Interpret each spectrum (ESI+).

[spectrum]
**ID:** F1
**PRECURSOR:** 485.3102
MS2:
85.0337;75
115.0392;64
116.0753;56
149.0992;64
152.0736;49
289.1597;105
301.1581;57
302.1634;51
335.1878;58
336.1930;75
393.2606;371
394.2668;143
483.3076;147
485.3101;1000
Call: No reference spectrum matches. No confident formula. Elutes at 5.7 min.

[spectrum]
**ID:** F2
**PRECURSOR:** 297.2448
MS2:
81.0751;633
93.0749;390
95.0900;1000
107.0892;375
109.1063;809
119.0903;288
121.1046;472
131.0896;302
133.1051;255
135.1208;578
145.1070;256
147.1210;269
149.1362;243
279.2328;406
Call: Tentative composition C18H33O3+. Some main peaks are unassigned, so the spectrum may be mixed. Elutes at 5.8 min.

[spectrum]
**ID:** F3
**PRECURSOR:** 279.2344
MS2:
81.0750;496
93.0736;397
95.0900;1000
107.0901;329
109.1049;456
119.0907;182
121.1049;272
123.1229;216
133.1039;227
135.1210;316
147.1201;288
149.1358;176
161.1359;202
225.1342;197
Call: Composition C18H31O2+; not identified further. Some main peaks are unassigned, so the spectrum may be mixed. Elutes at 5.8 min.

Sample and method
Sample origin: Mus musculus
MS platform: impact
Latitude and longitude as deposited: 32.84 N, 117.26 W
Infection phase: post
Method: LC-MS C18 positive ESI, maXis Impact
Material: feces
Time: day 17 post-infection
Treatment: uninfected control
Health: healthy
Extract: 50% methanol
